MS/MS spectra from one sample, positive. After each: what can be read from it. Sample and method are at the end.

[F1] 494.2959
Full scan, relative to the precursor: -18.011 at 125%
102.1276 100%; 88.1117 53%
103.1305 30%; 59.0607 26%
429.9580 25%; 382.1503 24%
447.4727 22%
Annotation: Low-mass fragments fit 102.1276 C6H16N+, 88.1117 C5H14N+, 59.0607 C2H7N2+. Observed at 1096 s. Collision energy 30.

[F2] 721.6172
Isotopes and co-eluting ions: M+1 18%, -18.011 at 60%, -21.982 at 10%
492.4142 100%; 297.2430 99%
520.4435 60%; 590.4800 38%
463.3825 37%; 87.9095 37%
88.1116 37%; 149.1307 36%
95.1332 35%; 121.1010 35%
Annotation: Best ion formula, uncertain: C44H82NO6+. What was isolated is the M+1 isotope of that ion. Observed at 1132 s. Collision energy 30.

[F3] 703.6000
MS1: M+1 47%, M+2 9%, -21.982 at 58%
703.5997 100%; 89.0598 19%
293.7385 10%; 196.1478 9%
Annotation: Best ion formula, uncertain: C43H84KO4+. Another ion of the same compound would help confirm this. Observed at 1135 s. Collision energy 30.

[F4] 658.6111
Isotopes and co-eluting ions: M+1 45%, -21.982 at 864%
658.6104 100% (C41H81NNaO3+ (precursor)); 89.0594 4%
133.0863 3%; 177.1119 1%
88.1118 1% (C5H14N+); 607.5173 1%
89.0140 1%
Annotation: Tentatively the lipid Cer 41:1;O2 (C41H81NO3, [M+Na]+). Observed at 1125 s. Collision energy 30.

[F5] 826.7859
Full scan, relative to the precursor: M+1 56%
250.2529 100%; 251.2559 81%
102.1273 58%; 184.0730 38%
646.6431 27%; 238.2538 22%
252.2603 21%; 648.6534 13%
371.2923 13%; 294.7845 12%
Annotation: Low-mass fragments fit 102.1273 C6H16N+. Observed at 1100 s. Collision energy 30.

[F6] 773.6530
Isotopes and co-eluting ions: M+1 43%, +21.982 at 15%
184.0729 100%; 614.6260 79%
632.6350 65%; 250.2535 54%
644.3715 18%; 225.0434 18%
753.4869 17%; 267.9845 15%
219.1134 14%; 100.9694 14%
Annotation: Composition C44H90N2O6P+; not identified further. Observed at 1085 s. Collision energy 30.

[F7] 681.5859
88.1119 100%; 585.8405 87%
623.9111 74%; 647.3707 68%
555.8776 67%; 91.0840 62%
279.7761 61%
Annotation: Best ion formula, uncertain: C41H78NO6+. What was isolated is the M+1 isotope of that ion. Observed at 1088 s. Collision energy 30.

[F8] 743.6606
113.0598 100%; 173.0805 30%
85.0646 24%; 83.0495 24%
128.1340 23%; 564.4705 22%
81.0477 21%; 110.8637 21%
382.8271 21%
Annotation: Low-mass fragments fit 173.0805 C8H13O4+, 113.0598 C6H9O2+, 85.0646 C5H9O+. The spectrum may be mixed. Observed at 1102 s. Collision energy 30.

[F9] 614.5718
133.0856 100%; 89.0596 97%
177.1121 34%; 579.5343 25% (C37H71O4+ (loss of H2O + NH3))
88.1120 16%; 313.2739 14% (C19H37O3+)
102.1275 14%; 92.8603 11%
564.7906 11%; 128.8374 11%
Annotation: Best ion formula, uncertain: C37H76NO5+. The spectrum may be mixed. Observed at 1095 s. Collision energy 30.

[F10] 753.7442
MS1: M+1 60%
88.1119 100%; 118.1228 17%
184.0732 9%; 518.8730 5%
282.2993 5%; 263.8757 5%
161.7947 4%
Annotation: Formula candidates: C47H97N2O4+ (score 0.46, explains 55%). Low-mass fragments fit 118.1228 C6H16NO+, 88.1119 C5H14N+. Observed at 1125 s. Collision energy 30.

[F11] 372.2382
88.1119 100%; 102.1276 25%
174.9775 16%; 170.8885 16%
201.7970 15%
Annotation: Low-mass fragments fit 102.1276 C6H16N+, 88.1119 C5H14N+. The spectrum may be mixed. Observed at 1112 s. Collision energy 30.

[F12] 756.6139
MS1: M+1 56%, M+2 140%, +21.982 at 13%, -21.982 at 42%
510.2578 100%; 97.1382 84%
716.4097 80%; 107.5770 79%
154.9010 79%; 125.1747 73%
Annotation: Composition C47H82NO6+; not identified further. This scan alone may not settle the call. Some main peaks are unassigned, so the spectrum may be mixed. Observed at 1080 s. Collision energy 30.

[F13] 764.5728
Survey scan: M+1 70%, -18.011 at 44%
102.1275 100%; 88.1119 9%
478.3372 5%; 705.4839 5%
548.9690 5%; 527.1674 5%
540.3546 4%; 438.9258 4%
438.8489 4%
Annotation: Low-mass fragments fit 102.1275 C6H16N+, 88.1119 C5H14N+. Observed at 1130 s. Collision energy 30.

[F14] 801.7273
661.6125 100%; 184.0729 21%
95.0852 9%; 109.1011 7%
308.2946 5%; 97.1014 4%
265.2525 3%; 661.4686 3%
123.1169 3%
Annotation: Low-mass fragments fit 109.1011 C8H13+, 95.0852 C7H11+. The spectrum may be mixed. Observed at 1094 s. Collision energy 30.

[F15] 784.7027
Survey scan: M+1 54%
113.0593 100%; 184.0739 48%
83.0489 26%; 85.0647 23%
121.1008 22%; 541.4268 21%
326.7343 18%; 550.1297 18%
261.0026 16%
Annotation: Low-mass fragments fit 121.1008 C9H13+, 113.0593 C6H9O2+, 85.0647 C5H9O+, 83.0489 C5H7O+. Observed at 1116 s. Collision energy 30.

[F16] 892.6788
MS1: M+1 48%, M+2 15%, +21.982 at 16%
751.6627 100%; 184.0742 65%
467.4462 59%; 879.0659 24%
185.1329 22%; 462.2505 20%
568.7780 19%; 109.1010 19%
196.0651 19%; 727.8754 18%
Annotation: Best ion formula, uncertain: C52H95NO8P+. Observed at 1130 s. Collision energy 30.

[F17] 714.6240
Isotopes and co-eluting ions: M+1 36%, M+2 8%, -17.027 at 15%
129.0551 100% (C6H9O3+); 111.0439 93% (C6H7O2+)
413.3276 68%; 338.5749 35%
Annotation: Ion C42H84NO7+, likely [M+NH4]+ of C42H80O7; structure open. Observed at 1109 s. Collision energy 30.

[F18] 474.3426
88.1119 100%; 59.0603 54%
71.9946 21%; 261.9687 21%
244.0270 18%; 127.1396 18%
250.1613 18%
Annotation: Low-mass fragments fit 88.1119 C5H14N+, 59.0603 C2H7N2+. The spectrum may be mixed. Observed at 1099 s. Collision energy 30.

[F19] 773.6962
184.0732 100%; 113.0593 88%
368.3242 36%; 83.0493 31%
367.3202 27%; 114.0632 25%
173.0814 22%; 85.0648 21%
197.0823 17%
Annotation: Low-mass fragments fit 173.0814 C9H9N4+, 113.0593 C6H9O2+, 85.0648 C5H9O+, 83.0493 C5H7O+. The spectrum may be mixed. Observed at 1093 s. Collision energy 30.

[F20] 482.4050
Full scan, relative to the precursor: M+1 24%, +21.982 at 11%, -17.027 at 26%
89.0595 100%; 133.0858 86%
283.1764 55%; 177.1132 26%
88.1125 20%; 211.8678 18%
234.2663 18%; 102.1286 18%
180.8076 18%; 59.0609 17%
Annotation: Composition C25H56NO7+; not identified further. Class: Organooxygen compounds. This scan alone may not settle the call. Observed at 1092 s. Collision energy 30.

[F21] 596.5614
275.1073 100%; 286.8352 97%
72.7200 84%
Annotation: Composition C37H74NO4+; not identified further. This scan alone may not settle the call. Some main peaks are unassigned, so the spectrum may be mixed. The spectrum may be mixed. Observed at 1080 s. Collision energy 30.

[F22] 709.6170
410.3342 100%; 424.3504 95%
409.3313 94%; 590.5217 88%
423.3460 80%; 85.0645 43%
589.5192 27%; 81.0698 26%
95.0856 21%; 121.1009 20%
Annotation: Composition C43H82NO6+; not identified further. Class: Glycerolipids. What was isolated is the M+1 isotope of that ion. Observed at 1127 s. Collision energy 30.

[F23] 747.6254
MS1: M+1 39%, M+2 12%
198.0850 100%; 197.0801 99% (C10H13O4+)
89.0598 58%; 133.0860 51%
723.3849 46%; 266.3341 42%
81.0697 42% (C6H9+); 88.1123 42% (C5H14N+)
110.0085 38% (CH4NO5+)
Annotation: Best ion formula, uncertain: C45H83N2O6+. Another ion of the same compound would help confirm this. Observed at 1088 s. Collision energy 30.

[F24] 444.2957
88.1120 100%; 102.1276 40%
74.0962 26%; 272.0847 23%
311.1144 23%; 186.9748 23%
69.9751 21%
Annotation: Formula candidates: C23H42NO7+ (score 0.44, explains 65%). Low-mass fragments fit 102.1276 C6H16N+, 88.1120 C5H14N+, 74.0962 C4H12N+. The spectrum may be mixed. Observed at 1128 s. Collision energy 30.

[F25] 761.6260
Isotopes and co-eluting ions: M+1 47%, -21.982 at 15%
761.6254 100% (C45H86NaO7+ (precursor)); 701.6068 11% (C45H81O5+ (loss of H5NaO2))
133.9542 1%; 326.3134 1%
Annotation: Best ion formula, uncertain: C45H86NaO7+. Another ion of the same compound would help confirm this. Observed at 1118 s. Collision energy 30.

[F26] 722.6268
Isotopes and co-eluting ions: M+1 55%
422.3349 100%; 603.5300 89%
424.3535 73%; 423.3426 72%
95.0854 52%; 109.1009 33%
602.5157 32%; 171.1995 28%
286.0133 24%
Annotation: Low-mass fragments fit 109.1009 C8H13+, 95.0854 C7H11+. Observed at 1104 s. Collision energy 30.

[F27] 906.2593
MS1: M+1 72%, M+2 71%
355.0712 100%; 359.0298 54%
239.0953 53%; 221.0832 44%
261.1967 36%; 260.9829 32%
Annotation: Reads as siloxane background ion. This scan alone may not settle the call. Observed at 1102 s. Collision energy 30.

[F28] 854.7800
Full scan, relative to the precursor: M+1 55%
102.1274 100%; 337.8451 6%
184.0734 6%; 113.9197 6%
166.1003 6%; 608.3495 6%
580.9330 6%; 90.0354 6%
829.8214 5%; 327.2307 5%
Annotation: Low-mass fragments fit 102.1274 C6H16N+. Observed at 1092 s. Collision energy 30.

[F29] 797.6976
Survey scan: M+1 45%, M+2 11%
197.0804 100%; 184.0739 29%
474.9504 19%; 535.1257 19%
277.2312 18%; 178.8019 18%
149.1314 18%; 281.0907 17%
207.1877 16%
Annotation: Best ion formula, uncertain: C47H93N2O7+. Another ion of the same compound would help confirm this. Observed at 1118 s. Collision energy 30.

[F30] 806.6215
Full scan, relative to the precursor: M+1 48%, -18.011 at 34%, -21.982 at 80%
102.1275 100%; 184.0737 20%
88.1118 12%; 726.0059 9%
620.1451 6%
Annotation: Low-mass fragments fit 102.1275 C6H16N+, 88.1118 C5H14N+. Observed at 1088 s. Collision energy 30.

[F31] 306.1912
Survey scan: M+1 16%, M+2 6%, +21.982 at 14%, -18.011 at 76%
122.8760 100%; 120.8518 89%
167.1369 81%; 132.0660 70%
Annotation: Best ion formula, uncertain: C14H28NO6+. Another ion of the same compound would help confirm this. Some main peaks are unassigned, so the spectrum may be mixed. Observed at 1077 s. Collision energy 30.

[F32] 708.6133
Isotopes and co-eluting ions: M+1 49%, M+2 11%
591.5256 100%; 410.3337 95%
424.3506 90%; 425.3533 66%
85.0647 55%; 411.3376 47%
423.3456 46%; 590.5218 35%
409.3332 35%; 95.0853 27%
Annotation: Composition C43H82NO6+; not identified further. Observed at 1130 s. Collision energy 30.

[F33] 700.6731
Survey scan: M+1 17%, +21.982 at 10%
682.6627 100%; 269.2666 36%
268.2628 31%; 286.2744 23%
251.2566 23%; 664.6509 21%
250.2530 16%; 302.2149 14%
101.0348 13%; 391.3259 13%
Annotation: Losses from the precursor: H2O to 682.6627, 2 H2O to 664.6509. Low-mass fragments fit 101.0348 C3H5N2O2+. Observed at 1120 s. Collision energy 30.

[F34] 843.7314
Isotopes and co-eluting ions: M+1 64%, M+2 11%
184.0731 100% (C5H15NO4P+); 702.6439 4%
96.1077 3%
Annotation: Likely the lipid SM 44:1;O2 (C49H99N2O6P, [M+H]+). Observed at 1127 s. Collision energy 30.

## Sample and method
Organism: Caenorhabditis elegans
Mass spectrometer: Thermo Orbitrap ID-X Tribrid
Method: positive mode lipidomics, C18
Genotype: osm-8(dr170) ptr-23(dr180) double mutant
Material: whole worms (day 1 adults)
Medium: NGM plates with OP50, 51 mM NaCl
Time: day 1 adult
This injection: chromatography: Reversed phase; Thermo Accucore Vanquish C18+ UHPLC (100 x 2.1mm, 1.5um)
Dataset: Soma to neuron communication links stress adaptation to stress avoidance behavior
